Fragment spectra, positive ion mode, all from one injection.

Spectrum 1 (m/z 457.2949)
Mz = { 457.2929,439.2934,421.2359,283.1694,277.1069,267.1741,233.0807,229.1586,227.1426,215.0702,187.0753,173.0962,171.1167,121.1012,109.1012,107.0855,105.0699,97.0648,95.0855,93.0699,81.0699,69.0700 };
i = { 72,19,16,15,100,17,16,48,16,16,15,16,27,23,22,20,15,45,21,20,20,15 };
assignment = ["C28H41O5+ precursor","","","C19H23O2+","C15H17O5+","C19H23O+","C13H13O4+","C16H21O+","C16H19O+","C13H11O3+","C12H11O2+","C12H13O+","C13H15+","","C8H13+","C8H11+","C8H9+","C6H9O+","C7H11+","C7H9+","C6H9+","C5H9+"]
Interpretation: Ion formula probably C28H41O5+. (p = 0.81). Retention 4.3 min.

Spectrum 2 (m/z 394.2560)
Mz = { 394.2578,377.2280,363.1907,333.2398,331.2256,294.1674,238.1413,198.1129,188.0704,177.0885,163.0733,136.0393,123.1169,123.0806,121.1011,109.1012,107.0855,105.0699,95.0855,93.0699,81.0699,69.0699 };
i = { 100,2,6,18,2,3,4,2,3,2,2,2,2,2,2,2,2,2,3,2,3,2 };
assignment = ["C20H37NNaO5+ precursor","","","C19H34NaO3+","","C14H25NNaO4+","C11H21NNaO3+","C10H16NO3+","","C9H14NaO2+","C8H12NaO2+","C7H6NO2+","C9H15+","C8H11O+","","C8H13+","C8H11+","C8H9+","C7H11+","C7H9+","C6H9+","C5H9+"]
Interpretation: Likely formula C20H37NO5 ([M+Na]+, ion C20H37NNaO5+). This scan alone may not settle the call. (p = 0.78). Retention 4.4 min.

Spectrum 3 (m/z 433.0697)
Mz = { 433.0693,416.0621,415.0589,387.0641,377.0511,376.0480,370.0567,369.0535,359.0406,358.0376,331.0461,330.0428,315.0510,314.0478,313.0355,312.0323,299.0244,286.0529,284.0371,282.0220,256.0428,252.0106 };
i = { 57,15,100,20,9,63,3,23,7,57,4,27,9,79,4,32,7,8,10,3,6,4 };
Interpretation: Likely iron adduct ion: FeC18H21N2O7+. (p = 0.57). Retention 4.5 min.

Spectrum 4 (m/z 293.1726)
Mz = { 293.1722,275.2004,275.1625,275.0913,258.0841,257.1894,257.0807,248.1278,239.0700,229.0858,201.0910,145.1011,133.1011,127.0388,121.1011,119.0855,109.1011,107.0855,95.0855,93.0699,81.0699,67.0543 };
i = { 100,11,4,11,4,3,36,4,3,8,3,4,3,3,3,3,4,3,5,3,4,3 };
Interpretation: Likely formula C15H26O4 ([M+Na]+, ion C15H26NaO4+). Retention 4.2 min.

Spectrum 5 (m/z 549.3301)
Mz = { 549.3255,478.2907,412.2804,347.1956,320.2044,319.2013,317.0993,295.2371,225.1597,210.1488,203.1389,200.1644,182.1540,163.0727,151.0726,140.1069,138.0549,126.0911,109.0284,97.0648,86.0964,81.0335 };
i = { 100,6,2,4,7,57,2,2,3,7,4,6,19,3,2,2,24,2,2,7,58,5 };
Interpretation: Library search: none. No formula scored well. Fragments with one fitting formula: 138.0549 C7H8NO2+, 97.0648 C6H9O+, 86.0964 C5H12N+, 81.0335 C5H5O+. Retention 4.3 min.

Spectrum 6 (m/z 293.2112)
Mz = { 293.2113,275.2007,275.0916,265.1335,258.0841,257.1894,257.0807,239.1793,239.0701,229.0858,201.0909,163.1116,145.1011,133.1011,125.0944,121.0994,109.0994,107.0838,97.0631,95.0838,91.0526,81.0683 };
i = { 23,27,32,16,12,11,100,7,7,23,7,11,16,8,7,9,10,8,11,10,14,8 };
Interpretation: Ion formula C18H29O3+; adduct and structure open. This scan alone may not settle the call. Some main peaks are unassigned, so the spectrum may be mixed. Retention 4.3 min.

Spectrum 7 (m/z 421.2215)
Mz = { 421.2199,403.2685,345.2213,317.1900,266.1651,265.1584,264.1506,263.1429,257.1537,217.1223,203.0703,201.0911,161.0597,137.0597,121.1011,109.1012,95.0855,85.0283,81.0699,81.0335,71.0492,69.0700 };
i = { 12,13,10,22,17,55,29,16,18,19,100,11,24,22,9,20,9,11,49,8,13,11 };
assignment = ["C23H33O7+ precursor","","","","","","","","C17H21O2+","C14H17O2+","C12H11O3+","C13H13O2+","C10H9O2+","C8H9O2+","","C8H13+","C7H11+","C4H5O2+","C6H9+","C5H5O+","C4H7O+","C5H9+"]
Interpretation: Ion formula probably C23H33O7+. This scan alone may not settle the call. (p = 0.74). Retention 4.3 min.

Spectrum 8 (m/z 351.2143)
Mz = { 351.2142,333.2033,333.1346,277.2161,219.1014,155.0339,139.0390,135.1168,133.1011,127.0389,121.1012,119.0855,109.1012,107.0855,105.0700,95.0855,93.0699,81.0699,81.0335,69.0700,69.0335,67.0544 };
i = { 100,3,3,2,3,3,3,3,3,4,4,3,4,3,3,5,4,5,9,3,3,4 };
assignment = ["C18H32NaO5+ precursor","C18H30NaO4+","","C18H29O2+","","C7H7O4+","C7H7O3+","C10H15+","C10H13+","C6H7O3+","","C9H11+","C8H13+","C8H11+","C8H9+","C7H11+","C7H9+","C6H9+","C5H5O+","C5H9+","C4H5O+","C5H7+"]
Interpretation: Likely formula C18H32O5 ([M+Na]+, ion C18H32NaO5+). This scan alone may not settle the call. (p = 0.87). Retention 4.4 min.

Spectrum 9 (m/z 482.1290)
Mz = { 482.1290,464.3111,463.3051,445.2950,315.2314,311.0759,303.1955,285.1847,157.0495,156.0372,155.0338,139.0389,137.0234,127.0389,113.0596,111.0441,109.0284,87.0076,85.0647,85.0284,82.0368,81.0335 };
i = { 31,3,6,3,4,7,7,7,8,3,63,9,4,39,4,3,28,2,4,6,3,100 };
assignment = ["C21H24NO12+ precursor","","","","","C14H15O8+","","","C7H9O4+","","C7H7O4+","C7H7O3+","C7H5O3+","C6H7O3+","","","C6H5O2+","","C5H9O+","C4H5O2+","","C5H5O+"]
Interpretation: Ion formula probably C21H24NO12+. (p = 0.53). Retention 4.4 min.
Chance of each structure for C21H20O12 [M+NH4]+: O=C(OC1CC(O)(C(=O)O)CC(OC(=O)c2ccc(O)c(O)c2)C1O)c1ccc(O)c(O)c1, p=10%; O=C(OC1CC(O)(C(=O)O)CC(O)C1OC(=O)c1ccc(O)c(O)c1)c1ccc(O)c(O)c1, p=6%; not listed, p=84%

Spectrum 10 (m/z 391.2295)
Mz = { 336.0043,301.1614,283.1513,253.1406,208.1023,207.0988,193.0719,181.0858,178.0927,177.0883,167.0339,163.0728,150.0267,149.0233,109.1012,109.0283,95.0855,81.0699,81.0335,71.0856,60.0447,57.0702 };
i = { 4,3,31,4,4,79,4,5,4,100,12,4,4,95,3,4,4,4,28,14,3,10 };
assignment = ["","","","","","C8H11N6O+","C8H9N4O2+","C10H13O3+","","C7H9N6+","C8H7O4+","C6H7N6+","","C8H5O3+","","","C7H11+","C6H9+","C5H5O+","C5H11+","","C4H9+"]
Interpretation: [M+H]+ of C15H30N6O6, probably Hexa(methoxymethyl)melamine, COCN(COC)c1nc(N(COC)COC)nc(N(COC)COC)n1. Class: Organonitrogen compounds. (p = 0.75). Retention 4.4 min.
Chance of each structure for C15H30N6O6 [M+H]+: Hexa(methoxymethyl)melamine, COCN(COC)c1nc(N(COC)COC)nc(N(COC)COC)n1, p=75%; not listed, p=25%

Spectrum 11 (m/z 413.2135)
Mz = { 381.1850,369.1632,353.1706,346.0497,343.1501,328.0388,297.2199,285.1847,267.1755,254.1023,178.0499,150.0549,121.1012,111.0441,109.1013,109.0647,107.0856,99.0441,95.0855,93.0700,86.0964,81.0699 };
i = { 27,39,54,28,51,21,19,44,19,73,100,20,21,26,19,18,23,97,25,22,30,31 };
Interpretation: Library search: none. No formula scored well. Fragments with one fitting formula: 111.0441 C6H7O2+, 109.1013 C8H13+, 109.0647 C7H9O+, 107.0856 C8H11+, 99.0441 C5H7O2+, 95.0855 C7H11+, 93.0700 C7H9+, 86.0964 C5H12N+, 81.0699 C6H9+. Retention 4.4 min.

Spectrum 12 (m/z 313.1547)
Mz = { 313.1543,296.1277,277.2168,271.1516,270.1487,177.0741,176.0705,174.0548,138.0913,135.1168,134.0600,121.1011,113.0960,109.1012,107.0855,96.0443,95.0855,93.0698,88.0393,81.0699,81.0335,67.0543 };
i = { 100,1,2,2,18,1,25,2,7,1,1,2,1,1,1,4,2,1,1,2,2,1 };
assignment = ["C18H21N2O3+ precursor","C18H18NO3+","","","C17H20NO2+","","C10H10NO2+","C10H8NO2+","C8H12NO+","C10H15+","","","C7H13O+","C8H13+","C8H11+","C5H6NO+","C7H11+","C7H9+","","C6H9+","C5H5O+","C5H7+"]
Interpretation: Likely formula C18H20N2O3 ([M+H]+, ion C18H21N2O3+). (p = 0.85). Retention 4.4 min.

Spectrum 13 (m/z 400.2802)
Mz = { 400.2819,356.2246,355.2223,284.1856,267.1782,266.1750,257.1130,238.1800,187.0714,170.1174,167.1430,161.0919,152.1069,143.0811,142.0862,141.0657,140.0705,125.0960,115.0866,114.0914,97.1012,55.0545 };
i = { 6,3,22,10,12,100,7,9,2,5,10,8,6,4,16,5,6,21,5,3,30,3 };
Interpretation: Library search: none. Ranked ion formulas (unconfirmed): C20H38N3O5+ (97% of fragment height). If right, neutral C20H37N3O5, [M+H]+. If C20H38N3O5+: main product ions: 355.2223 C18H31N2O5+, 284.1856 C15H26NO4+, 266.1750 C15H24NO3+, 257.1130 C11H17N2O5+, 238.1800 C14H24NO2+, 170.1174 C9H16NO2+, 167.1430 C11H19O+, 161.0919 C6H13N2O3+, 152.1069 C9H14NO+, 143.0811 C6H11N2O2+, 142.0862 C7H12NO2+, 141.0657 C6H9N2O2+, 140.0705 C7H10NO2+, 125.0960 C8H13O+, 115.0866 C5H11N2O+, 97.1012 C7H13+. Precursor loses C2H7N to 355.2223. Retention 4.5 min.

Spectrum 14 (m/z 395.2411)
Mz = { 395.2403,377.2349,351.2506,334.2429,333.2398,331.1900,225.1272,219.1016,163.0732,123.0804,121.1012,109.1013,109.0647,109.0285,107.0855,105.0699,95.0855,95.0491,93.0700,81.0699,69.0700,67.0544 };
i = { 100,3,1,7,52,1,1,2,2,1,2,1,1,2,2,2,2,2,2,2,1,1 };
assignment = ["C20H36NaO6+ precursor","","","","C19H34NaO3+","","","","","","","","","","","","C7H11+","","","C6H9+","",""]
Interpretation: Likely formula C20H36O6 ([M+Na]+, ion C20H36NaO6+). (p = 0.86). Retention 4.3 min.
Chance of each structure for C20H36O6 [M+Na]+: CCC1OC(=O)C(C)C(O)C(C)C(O)C(C)CC(C)C(=O)CC(O)C1C, p=14%; CCC1OC(=O)CC(O)C(C)C(O)C(C)CC(C)C(=O)C(C)C(O)C1C, p=13%; 8,8a-Deoxyoleandolide, CC1CC(C)C(O)C(C)C(O)C(C)C(=O)OC(C)C(C)C(O)C(C)C1=O, p=12%; not listed, p=61%

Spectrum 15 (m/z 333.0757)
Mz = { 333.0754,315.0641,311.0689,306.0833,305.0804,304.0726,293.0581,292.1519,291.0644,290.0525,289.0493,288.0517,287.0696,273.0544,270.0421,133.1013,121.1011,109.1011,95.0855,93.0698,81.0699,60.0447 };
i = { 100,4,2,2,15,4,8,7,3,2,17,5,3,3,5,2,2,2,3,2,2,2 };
assignment = ["C20H13O5+ precursor","C20H11O4+","","","C19H13O4+","C19H12O4+•","","","C18H11O4+","","","","C19H11O3+","","","","","","","","",""]
Interpretation: Likely formula C20H12O5 ([M+H]+, ion C20H13O5+). (p = 0.77). Retention 4.4 min.
Chance of each structure for C20H12O5 [M+H]+: 1,4,9-trihydroxy-1,2-dihydroperylene-3,10-dione, O=c1ccc2c3c(c4ccc(O)c5c(=O)ccc2c45)C(O)CC(O)=c13, p=10%; not listed, p=90%

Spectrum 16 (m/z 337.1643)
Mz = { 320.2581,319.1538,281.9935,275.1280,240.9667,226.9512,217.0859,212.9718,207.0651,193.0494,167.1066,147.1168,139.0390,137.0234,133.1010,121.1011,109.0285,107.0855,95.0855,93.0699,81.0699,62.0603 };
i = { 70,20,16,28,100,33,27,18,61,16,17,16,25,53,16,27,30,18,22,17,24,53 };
assignment = ["","C18H23O5+","","C16H19O4+","","","C13H13O3+","","C11H11O4+","C10H9O4+","C10H15O2+","C11H15+","C7H7O3+","C7H5O3+","C10H13+","","C6H5O2+","C8H11+","C7H11+","C7H9+","C6H9+",""]
Interpretation: Ion formula probably C18H25O6+. (p = 0.73). Retention 4.4 min.

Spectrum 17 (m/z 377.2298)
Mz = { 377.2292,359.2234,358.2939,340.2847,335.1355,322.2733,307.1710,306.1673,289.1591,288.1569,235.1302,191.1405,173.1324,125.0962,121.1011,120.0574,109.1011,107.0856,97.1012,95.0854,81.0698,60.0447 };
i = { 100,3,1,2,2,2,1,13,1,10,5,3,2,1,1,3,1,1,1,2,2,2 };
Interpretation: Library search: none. No formula scored well. Fragments with one fitting formula: 173.1324 C13H17+, 125.0962 C8H13O+, 109.1011 C8H13+, 107.0856 C8H11+, 97.1012 C7H13+, 95.0854 C7H11+, 81.0698 C6H9+, 60.0447 C2H6NO+. Retention 4.5 min.

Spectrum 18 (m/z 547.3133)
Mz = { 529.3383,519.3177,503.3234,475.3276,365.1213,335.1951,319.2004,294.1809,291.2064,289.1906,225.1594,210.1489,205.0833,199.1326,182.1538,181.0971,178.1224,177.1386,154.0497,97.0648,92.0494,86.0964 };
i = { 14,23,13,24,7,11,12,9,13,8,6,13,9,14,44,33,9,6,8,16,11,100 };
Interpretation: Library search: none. No formula scored well. Precursor loses CO to 519.3177, CO2 to 503.3234. Fragments with one fitting formula: 154.0497 C7H8NO3+, 97.0648 C6H9O+, 92.0494 C6H6N+, 86.0964 C5H12N+. Retention 4.5 min.

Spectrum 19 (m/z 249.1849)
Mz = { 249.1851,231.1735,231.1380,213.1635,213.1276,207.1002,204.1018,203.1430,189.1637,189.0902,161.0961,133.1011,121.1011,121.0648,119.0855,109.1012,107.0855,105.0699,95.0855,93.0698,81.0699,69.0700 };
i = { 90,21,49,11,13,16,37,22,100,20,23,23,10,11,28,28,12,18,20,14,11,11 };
assignment = ["C16H25O2+ precursor","C16H23O+","","C16H21+","","","","C14H19O+","C14H21+","","C11H13O+","C10H13+","","C8H9O+","C9H11+","C8H13+","C8H11+","C8H9+","C7H11+","C7H9+","C6H9+","C5H9+"]
Interpretation: Likely formula C16H24O2 ([M+H]+, ion C16H25O2+). (p = 0.79). Retention 4.3 min.

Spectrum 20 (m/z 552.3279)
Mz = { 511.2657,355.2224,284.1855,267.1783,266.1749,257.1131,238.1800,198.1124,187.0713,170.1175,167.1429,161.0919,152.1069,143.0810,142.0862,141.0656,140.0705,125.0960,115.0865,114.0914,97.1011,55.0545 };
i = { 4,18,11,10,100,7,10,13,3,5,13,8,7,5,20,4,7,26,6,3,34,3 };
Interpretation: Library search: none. Ranked ion formulas (unconfirmed): C28H46N3O8+ (97% of fragment height). Fragments with one fitting formula: 167.1429 C11H19O+, 161.0919 C6H13N2O3+, 152.1069 C9H14NO+, 142.0862 C7H12NO2+, 140.0705 C7H10NO2+, 125.0960 C8H13O+, 115.0865 C5H11N2O+, 97.1011 C7H13+. Retention 4.5 min.

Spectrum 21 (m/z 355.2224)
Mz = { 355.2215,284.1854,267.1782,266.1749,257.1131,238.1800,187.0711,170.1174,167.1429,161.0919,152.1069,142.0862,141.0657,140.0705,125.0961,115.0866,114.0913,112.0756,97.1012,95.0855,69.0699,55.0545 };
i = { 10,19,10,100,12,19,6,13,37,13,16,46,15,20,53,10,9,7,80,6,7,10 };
assignment = ["C18H31N2O5+ precursor","C15H26NO4+","","C15H24NO3+","C11H17N2O5+","C14H24NO2+","C7H11N2O4+","C9H16NO2+","C11H19O+","C6H13N2O3+","C9H14NO+","C7H12NO2+","C6H9N2O2+","C7H10NO2+","C8H13O+","C5H11N2O+","C6H12NO+","C6H10NO+","C7H13+","C7H11+","C5H9+","C4H7+"]
Interpretation: Likely formula C18H30N2O5 ([M+H]+, ion C18H31N2O5+). (p = 0.71). Retention 4.5 min.
Chance of each structure for C18H30N2O5 [M+H]+: CCC(C)C1OC(=O)C(C)NC(=O)CN(C)C(=O)C(C)(C)C(=O)C1C, p=20%; not listed, p=80%

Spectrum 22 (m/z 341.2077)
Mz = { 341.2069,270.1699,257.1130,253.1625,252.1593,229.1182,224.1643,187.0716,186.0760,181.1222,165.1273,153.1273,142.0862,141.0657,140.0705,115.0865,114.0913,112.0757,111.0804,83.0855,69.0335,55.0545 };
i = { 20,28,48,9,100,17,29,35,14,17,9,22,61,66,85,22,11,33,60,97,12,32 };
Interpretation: Ion formula probably C20H30NaO3+. May be an in-source fragment. Some main peaks are unassigned, so the spectrum may be mixed. Retention 4.2 min.

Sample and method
Source: Alternaria
Acquired on: Q Exactive
Extract: ethyl acetate
Time: 3 weeks
Method: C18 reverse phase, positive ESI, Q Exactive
Material: fungal culture extract
Project: Chemical and Genetic Fungal Diversity
